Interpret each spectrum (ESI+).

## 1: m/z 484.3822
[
89.058;100 <C4H9O2+>
57.069;86 <C4H9+>
71.086;58 <C5H11+>
85.100;34 <C6H13+>
90.061;15
177.114;11
141.830;10
87.042;8 <C4H7O2+>
69.071;7 <C5H9+>
73.062;6
259.012;5
97.101;4 <C7H13+>
259.920;4
133.089;3
89.086;2
]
[M+NH4]+ of C24H50O8; a weak lead is CCCCCCCCCCOCCOCCOCCOCCOCCOCCOCCO or something close to it. Likely class: Organooxygen compounds. (p = 0.66). Eluted at 142 s.
Possible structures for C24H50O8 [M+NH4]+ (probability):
CCCCCCCCCCOCCOCCOCCOCCOCCOCCOCCO 66%
not listed 34%

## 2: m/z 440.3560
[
423.330;100 <C22H47O7+ (NH3 lost)>
440.359;54 <C22H50NO7+ precursor>
89.057;21
133.086;20 <C6H13O3+>
424.331;20
229.212;17
69.065;17
71.084;16 <C5H11+>
185.186;14
273.237;12
425.330;12
135.099;7
283.173;6 <C12H27O7+>
269.148;5
274.240;4
387.206;4
]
C22H50NO7+; most likely C22H46O7 as [M+NH4]+. No structure assigned. This scan alone may not settle the call. (p = 0.93). Eluted at 144 s.
Possible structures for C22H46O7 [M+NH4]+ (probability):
CCCCCCCCCCOCCOCCOCCOCCOCCOCCO 41%
CC(C)CCCCCCCOCCOCCOCCOCCOCCOCCO 5%
not listed 54%

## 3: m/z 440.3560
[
133.085;100 <C6H13O3+>
89.059;66 <C4H9O2+>
57.070;39 <C4H9+>
117.087;32
177.114;31
283.188;28
195.121;27 <C8H19O5+>
72.089;25
71.084;21 <C5H11+>
91.073;17
97.095;15
229.215;13 <C14H29O2+>
99.122;12
424.346;9
90.074;9
423.286;7
285.179;7
134.087;6
423.353;3
]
Tentative composition C22H50NO7+. (p = 0.77). Eluted at 144 s.

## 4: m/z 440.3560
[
57.069;100 <C4H9+>
89.057;89
85.102;48 <C6H13+>
133.099;32 <C10H13+>
114.968;20
71.082;10
59.047;10
90.057;7
327.224;5
]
[M+NH4]+ of C22H46O7; a weak lead is CCCCCCCCCCOCCOCCOCCOCCOCCOCCO or something close to it. This scan alone may not settle the call. (p = 0.64). Eluted at 144 s.
Possible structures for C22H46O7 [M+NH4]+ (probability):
CCCCCCCCCCOCCOCCOCCOCCOCCOCCO 64%
not listed 36%

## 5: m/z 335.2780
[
89.060;100
57.071;75 <C4H9+>
107.070;54 <C4H11O3+>
85.101;45 <C6H13+>
133.087;33
73.064;24 <C4H9O+>
111.120;22
107.026;15
71.088;14
55.059;13
250.990;13
265.246;11
83.085;7 <C6H11+>
90.065;7
71.938;7
133.982;4
]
[M+H]+ of C18H38O5; a weak lead is 2-[2-[2-(2-decoxyethoxy)ethoxy]ethoxy]ethanol, CCCCCCCCCCOCCOCCOCCOCCO or something close to it. (p = 0.66). Eluted at 145 s.
Possible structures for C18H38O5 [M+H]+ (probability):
2-[2-[2-(2-decoxyethoxy)ethoxy]ethoxy]ethanol, CCCCCCCCCCOCCOCCOCCOCCO 66%
not listed 34%

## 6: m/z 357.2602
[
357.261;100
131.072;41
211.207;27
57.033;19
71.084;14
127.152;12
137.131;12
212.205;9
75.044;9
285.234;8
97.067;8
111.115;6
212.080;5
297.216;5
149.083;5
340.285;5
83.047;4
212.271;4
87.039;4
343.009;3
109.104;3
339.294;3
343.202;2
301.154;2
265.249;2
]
Tentative composition C20H37O5+. This scan alone may not settle the call. Eluted at 145 s.

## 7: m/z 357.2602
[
57.034;100 <C3H5O+>
71.084;43 <C5H11+>
69.069;22 <C5H9+>
75.044;20 <C3H7O2+>
67.056;18 <C5H7+>
57.068;17
55.054;16 <C4H7+>
95.084;16 <C7H11+>
189.030;7
82.070;4
79.057;4
110.107;3
143.083;2
]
Tentative composition C20H37O5+. This scan alone may not settle the call. (p = 0.67). Eluted at 145 s.

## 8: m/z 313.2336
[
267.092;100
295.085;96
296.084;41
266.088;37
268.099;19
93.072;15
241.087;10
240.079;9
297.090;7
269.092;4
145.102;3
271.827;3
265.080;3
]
Composition C16H34NaO4+; not identified further. Another ion of the same compound would help confirm this. Much of the strong signal is not assigned to this ion. Eluted at 145 s.

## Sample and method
Species: Antarctic bacteria
Acquired on: Agilent QTOF
Treatment: sodium nitroprusside (SNP)
Medium: ISP4
Data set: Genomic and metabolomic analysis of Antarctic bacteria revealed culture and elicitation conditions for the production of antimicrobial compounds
